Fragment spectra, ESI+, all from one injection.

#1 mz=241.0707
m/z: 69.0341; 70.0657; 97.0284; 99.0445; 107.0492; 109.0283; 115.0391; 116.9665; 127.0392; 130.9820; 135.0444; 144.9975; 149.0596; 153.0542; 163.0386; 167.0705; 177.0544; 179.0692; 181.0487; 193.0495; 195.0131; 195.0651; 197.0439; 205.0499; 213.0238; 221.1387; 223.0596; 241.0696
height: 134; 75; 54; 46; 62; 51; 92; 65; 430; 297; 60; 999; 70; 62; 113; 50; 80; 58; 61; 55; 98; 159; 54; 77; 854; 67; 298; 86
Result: Composition C11H13O6+; not identified further. Much of the strong signal is not assigned to this ion. It comes off at 30 s.

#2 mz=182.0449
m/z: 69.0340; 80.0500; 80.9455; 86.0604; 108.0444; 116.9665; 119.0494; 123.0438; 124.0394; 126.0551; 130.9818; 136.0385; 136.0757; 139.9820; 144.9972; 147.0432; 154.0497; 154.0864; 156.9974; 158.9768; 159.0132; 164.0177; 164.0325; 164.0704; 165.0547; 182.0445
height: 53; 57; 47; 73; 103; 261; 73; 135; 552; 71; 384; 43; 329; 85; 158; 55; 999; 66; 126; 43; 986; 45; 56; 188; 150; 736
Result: Ion C8H8NO4+, likely [M+H]+ of C8H7NO4; structure open. It comes off at 33 s.

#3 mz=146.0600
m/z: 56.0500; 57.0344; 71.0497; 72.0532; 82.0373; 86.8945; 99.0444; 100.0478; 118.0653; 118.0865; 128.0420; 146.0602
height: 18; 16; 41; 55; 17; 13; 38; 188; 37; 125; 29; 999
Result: Tentative composition C9H8NO+. It comes off at 34 s.

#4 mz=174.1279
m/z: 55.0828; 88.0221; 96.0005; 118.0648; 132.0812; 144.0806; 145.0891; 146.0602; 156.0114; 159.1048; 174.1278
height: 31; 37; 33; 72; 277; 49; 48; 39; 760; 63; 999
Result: Ion C12H16N+, likely [M+H]+ of C12H15N; structure open. It comes off at 39 s.

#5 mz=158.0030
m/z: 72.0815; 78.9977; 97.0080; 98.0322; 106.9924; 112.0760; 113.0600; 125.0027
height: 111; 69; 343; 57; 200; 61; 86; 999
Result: No confident match or formula. It comes off at 39 s.

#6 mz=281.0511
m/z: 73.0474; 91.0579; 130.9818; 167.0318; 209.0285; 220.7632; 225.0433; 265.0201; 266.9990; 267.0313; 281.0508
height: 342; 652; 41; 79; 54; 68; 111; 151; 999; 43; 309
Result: Reads as siloxane background ion. It comes off at 42 s.

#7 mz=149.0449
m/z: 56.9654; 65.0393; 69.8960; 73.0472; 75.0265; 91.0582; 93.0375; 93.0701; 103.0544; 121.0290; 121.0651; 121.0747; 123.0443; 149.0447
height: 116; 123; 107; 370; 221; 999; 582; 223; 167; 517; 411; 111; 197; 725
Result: No confident match or formula. It comes off at 44 s.

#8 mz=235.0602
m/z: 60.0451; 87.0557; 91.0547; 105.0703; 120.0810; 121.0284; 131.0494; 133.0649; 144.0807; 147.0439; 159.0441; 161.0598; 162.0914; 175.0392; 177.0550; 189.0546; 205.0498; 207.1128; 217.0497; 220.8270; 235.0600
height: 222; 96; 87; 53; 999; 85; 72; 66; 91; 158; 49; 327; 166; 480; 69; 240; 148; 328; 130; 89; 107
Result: Mass differences fit CH2O to 205.0498, CH2O2 to 189.0546, C2H4O2 to 175.0392, C2H2O3 to 161.0598. By mass alone: 105.0703 C8H9+, 91.0547 C7H7+, 87.0557 C3H7N2O+. It comes off at 45 s.

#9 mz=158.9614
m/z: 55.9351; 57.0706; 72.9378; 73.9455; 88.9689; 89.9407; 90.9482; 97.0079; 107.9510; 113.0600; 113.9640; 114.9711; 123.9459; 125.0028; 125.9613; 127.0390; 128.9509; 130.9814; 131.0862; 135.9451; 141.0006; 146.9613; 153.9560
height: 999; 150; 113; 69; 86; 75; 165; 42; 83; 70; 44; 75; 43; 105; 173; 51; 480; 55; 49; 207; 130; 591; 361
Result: Reads as inorganic or metal-containing ion. It comes off at 46 s.

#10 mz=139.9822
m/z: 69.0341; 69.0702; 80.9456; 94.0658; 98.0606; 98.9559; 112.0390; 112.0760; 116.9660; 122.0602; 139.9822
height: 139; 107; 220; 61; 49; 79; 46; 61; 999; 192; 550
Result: Reads as inorganic or metal-containing ion. It comes off at 47 s.

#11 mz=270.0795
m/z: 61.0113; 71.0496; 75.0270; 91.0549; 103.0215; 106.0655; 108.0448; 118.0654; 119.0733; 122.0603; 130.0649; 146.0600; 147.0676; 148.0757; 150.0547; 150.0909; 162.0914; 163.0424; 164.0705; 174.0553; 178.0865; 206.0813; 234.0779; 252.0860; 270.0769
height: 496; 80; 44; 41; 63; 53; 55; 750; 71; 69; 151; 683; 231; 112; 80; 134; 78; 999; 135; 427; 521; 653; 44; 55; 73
assignment: C2H5S+; C4H7O+; C3H7S+; C7H7+; C4H7OS+; C7H8N+; C6H6NO+; C8H8N+; -; C7H8NO+; C9H8N+; C9H8NO+; C9H9NO+•; C9H10NO+; C8H8NO2+; C9H12NO+; C10H12NO+; C6H11O3S+; C9H10NO2+; C10H8NO2+; C10H12NO2+; C11H12NO3+; -; -; precursor
Result: Tentative composition C12H16NO4S+. It comes off at 48 s.

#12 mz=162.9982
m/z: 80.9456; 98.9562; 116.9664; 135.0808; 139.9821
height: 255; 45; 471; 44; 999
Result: Reads as inorganic or metal-containing ion. It comes off at 49 s.

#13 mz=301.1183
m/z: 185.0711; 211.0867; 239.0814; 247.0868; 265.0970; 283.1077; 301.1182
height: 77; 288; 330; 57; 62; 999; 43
assignment: C11H9N2O+; C13H11N2O+; C14H11N2O2+; C16H11N2O+; C16H13N2O2+; C16H15N2O3+; precursor
Result: [M+H]+ of C16H16N2O4; best candidate, uncertain: 3,4,5-trihydroxy-1-(9H-pyrido[3,4-b]indol-1-yl)pentan-1-one, O=C(CC(O)C(O)CO)c1nccc2c1[nH]c1ccccc12. Likely class: Harmala alkaloids. It comes off at 50 s.
Chance of each structure for C16H16N2O4 [M+H]+: 64% 3,4,5-trihydroxy-1-(9H-pyrido[3,4-b]indol-1-yl)pentan-1-one, O=C(CC(O)C(O)CO)c1nccc2c1[nH]c1ccccc12 | 3% 3,4,5-trihydroxy-2-(9H-pyrido[3,4-b]indol-1-yl)pentanal, O=CC(c1nccc2c1[nH]c1ccccc12)C(O)C(O)CO | 33% none of these

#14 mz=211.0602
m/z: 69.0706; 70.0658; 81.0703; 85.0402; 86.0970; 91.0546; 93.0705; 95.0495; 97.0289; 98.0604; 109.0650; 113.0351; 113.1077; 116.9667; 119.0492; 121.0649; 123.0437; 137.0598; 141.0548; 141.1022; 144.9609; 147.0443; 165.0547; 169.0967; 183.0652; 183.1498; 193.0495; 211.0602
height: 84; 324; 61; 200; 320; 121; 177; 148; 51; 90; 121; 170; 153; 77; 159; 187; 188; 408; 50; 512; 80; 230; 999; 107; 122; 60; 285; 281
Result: Mass differences fit H2O to 193.0495, CH2O2 to 165.0547, CH2O2 + H2O to 147.0443, C2H2O3 to 137.0598. By mass alone: 121.0649 C8H9O+, 109.0650 C7H9O+, 97.0289 C5H5O2+, 95.0495 C6H7O+, 93.0705 C7H9+, 91.0546 C7H7+, 85.0402 C3H5N2O+, 81.0703 C6H9+. It comes off at 50 s.

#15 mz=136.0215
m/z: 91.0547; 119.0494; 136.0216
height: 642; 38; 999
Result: Tentative composition C7H6NS+. It comes off at 53 s.

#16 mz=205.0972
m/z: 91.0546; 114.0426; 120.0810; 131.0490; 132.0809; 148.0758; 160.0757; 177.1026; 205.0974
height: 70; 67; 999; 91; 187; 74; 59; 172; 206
assignment: C7H7+; -; C8H10N+; C9H7O+; C9H10N+; C9H10NO+; C10H10NO+; C10H13N2O+; precursor
Result: Tentatively O=C1CNC(=O)C(Cc2ccccc2)N1 or a related isomer (C11H12N2O2, [M+H]+). It comes off at 55 s.
Chance of each structure for C11H12N2O2 [M+H]+: 58% O=C1CNC(=O)C(Cc2ccccc2)N1 | 42% none of these

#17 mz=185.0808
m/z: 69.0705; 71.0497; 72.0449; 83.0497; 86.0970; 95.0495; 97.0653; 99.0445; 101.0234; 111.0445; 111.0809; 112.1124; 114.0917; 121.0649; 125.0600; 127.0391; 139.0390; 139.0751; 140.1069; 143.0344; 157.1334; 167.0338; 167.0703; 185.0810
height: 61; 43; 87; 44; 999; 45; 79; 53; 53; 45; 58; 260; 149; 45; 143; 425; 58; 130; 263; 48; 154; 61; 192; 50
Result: Mass differences fit H2O to 167.0703, CH2O2 to 139.0751, C2H4O2 to 125.0600. By mass alone: 139.0390 C7H7O3+, 127.0391 C6H7O3+, 125.0600 C7H9O2+, 111.0809 C7H11O+, 101.0234 C4H5O3+, 99.0445 C5H7O2+, 97.0653 C6H9O+, 69.0705 C5H9+. It comes off at 57 s.

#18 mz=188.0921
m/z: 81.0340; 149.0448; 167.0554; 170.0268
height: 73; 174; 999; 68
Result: Reads as siloxane background ion. It comes off at 60 s.

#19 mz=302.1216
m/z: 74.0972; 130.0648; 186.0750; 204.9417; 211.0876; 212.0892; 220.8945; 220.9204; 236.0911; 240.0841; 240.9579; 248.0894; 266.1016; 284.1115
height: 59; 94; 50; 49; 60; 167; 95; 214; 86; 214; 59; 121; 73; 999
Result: Tentative composition C16H17N2O4+. The selected precursor is its M+1 isotope peak. It comes off at 61 s.

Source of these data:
Listed for the study as a whole: Botrytis cinerea, Bacillus subtilis
Acquired on: Q Exactive HF
Method: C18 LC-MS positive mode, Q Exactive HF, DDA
Title: Botrytis-Bacillus - Interaction
Tags: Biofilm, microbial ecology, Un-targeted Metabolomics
